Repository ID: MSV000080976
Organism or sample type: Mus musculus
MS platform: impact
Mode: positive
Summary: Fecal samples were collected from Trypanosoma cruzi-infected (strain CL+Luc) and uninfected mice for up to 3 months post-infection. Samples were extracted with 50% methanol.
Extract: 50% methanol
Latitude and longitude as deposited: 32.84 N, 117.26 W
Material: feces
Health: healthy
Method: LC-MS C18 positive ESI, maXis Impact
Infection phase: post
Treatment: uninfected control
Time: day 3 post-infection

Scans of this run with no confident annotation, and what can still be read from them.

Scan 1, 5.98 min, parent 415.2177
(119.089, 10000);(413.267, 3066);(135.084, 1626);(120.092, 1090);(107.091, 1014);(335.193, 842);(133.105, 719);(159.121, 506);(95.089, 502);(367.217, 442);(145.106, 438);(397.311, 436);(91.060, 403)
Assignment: Tentative composition C24H31O6+. Some main peaks are unassigned, so the spectrum may be mixed.

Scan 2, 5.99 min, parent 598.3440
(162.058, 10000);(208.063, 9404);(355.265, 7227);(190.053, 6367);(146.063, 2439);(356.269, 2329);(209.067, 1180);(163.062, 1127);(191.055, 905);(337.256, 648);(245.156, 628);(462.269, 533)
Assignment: Ranked ion formulas (unconfirmed): C31H52NO8S+ (score 0.14, explains 91%). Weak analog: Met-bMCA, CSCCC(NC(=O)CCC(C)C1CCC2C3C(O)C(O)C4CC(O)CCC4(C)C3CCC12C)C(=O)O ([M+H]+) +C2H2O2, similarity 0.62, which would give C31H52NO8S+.

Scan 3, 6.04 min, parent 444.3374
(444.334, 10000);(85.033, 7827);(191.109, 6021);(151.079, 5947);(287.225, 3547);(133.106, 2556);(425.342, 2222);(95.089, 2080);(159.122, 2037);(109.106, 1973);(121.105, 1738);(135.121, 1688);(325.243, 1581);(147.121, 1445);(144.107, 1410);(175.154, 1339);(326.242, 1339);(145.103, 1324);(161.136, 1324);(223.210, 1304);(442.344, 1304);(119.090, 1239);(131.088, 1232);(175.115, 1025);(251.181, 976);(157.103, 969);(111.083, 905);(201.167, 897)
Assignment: Tentative composition C24H46NO6+. This scan alone may not settle the call. Some main peaks are unassigned, so the spectrum may be mixed.

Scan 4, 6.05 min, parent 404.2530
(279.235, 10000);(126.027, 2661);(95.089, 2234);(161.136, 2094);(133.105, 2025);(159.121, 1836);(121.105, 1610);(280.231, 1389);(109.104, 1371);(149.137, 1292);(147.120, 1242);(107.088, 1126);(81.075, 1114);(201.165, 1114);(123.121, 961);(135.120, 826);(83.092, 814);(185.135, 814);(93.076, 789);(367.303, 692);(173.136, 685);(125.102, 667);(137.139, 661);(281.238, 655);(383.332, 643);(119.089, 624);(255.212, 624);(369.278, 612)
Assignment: No annotation.

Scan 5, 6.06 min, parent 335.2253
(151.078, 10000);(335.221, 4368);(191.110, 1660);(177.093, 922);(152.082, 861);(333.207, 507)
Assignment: Ranked ion formulas (unconfirmed): C17H35O4S+ (score 0.09, explains 70%).

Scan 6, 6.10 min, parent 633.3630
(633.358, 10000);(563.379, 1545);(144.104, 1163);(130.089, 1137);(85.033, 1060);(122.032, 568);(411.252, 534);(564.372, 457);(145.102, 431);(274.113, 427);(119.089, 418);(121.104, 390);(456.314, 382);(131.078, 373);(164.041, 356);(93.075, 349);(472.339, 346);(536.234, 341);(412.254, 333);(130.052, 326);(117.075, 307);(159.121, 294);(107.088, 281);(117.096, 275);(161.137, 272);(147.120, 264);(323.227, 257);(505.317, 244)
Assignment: Not annotated.

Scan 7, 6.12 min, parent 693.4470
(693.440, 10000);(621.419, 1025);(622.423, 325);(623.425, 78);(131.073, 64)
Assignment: C33H66NaO13+; most likely C33H66O13 as [M+Na]+. No structure assigned. Another ion of the same compound would help confirm this.

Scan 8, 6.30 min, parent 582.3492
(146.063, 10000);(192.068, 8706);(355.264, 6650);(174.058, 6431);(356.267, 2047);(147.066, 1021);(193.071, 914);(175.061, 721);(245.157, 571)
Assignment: Tentative composition C30H50N3O6S+. The selected precursor is its M+2 isotope peak.
